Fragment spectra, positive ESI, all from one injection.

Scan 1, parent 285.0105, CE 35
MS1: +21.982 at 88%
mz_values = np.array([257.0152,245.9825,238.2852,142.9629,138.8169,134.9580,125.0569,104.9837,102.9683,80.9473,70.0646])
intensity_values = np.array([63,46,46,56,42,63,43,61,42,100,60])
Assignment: Likely inorganic or metal-containing ion. RT = 557 s

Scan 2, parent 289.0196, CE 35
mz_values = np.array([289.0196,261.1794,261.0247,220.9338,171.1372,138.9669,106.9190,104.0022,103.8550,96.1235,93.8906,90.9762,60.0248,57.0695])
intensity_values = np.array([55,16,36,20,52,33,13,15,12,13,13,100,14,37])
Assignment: Losses from the precursor: CO to 261.0247. The spectrum may be mixed. RT = 557 s

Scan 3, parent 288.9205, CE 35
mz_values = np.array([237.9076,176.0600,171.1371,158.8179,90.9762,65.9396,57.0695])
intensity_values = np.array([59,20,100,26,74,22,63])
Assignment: Unassigned. RT = 901 s

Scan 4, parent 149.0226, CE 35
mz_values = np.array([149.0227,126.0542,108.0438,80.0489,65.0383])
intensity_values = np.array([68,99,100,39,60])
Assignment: Ion formula probably C8H5O3+. Some main peaks are unassigned, so the spectrum may be mixed. The spectrum may be mixed. RT = 609 s

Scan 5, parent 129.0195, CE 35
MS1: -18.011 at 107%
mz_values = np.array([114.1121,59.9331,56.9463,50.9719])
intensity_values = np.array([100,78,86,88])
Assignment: Likely inorganic or metal-containing ion. RT = 782 s

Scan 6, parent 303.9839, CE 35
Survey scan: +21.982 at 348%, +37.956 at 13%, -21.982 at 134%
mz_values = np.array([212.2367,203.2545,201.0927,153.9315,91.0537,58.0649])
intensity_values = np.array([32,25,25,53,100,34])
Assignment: Unassigned. RT = 558 s

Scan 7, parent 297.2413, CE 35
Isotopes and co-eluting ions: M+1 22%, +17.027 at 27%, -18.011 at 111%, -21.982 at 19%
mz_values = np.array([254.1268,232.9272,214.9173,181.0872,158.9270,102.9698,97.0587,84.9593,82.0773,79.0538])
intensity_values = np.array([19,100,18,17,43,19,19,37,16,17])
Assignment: Likely inorganic or metal-containing ion. RT = 900 s

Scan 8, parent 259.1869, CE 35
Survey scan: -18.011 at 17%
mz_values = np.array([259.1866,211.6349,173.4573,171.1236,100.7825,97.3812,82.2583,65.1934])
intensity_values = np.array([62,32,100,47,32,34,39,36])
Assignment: Composition C10H23N6O2+; not identified further. This scan alone may not settle the call. Some main peaks are unassigned, so the spectrum may be mixed. RT = 675 s

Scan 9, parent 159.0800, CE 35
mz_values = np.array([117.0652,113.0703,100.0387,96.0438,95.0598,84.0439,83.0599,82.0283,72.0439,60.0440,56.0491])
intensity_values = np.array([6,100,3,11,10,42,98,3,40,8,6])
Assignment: Not annotated. The spectrum may be mixed. RT = 611 s

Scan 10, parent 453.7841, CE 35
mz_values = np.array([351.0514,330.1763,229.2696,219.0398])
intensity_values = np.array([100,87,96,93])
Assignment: Likely inorganic or metal-containing ion. This scan alone may not settle the call. The spectrum may be mixed. RT = 667 s

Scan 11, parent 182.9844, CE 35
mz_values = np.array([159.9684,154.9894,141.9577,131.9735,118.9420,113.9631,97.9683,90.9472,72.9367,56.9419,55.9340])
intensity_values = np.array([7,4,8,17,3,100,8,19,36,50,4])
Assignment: Likely inorganic or metal-containing ion. RT = 816 s

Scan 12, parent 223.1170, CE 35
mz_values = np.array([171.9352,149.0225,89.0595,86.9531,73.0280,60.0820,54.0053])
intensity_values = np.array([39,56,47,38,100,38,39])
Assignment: Ion formula probably C9H19O6+. Some main peaks are unassigned, so the spectrum may be mixed. The spectrum may be mixed. RT = 674 s

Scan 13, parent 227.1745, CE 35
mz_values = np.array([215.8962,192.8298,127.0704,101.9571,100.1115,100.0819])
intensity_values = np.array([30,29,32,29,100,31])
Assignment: Ion formula probably C12H23N2O2+. Some main peaks are unassigned, so the spectrum may be mixed. The spectrum may be mixed. RT = 774 s

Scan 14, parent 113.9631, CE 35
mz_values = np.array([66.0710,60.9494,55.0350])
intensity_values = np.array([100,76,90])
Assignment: Likely iron adduct ion: FeC2H4NO+. This scan alone may not settle the call. The spectrum may be mixed. RT = 811 s

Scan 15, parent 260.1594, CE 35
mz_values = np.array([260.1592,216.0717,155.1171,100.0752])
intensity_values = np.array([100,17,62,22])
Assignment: Ion formula probably C11H22N3O4+. RT = 588 s.
Peaks:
- 100.0752 C5H10NO+
- 155.1171 C8H15N2O+
- 260.1592 precursor

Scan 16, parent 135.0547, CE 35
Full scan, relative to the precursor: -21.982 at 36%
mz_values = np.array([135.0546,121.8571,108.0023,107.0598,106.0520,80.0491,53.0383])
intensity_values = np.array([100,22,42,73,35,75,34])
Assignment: Likely formula C7H6N2O ([M+H]+, ion C7H7N2O+). RT = 669 s.
Peaks:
- 53.0383 C4H5+ loss of C3H2N2O
- 80.0491 C5H6N+ loss of C2HNO
- 106.0520 C6H6N2+•
- 107.0598 C6H7N2+ loss of CO
- 135.0546 precursor

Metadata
Organism: Homo sapiens
Mass spectrometer: Obitrap ID-X Tribrid
Clinical group: deceased body donor
Method: HILIC, positive ESI, metabolomics
Material: tibial bone
Decomposition stage: Skeletonised
Time: 790 days post-mortem
Study: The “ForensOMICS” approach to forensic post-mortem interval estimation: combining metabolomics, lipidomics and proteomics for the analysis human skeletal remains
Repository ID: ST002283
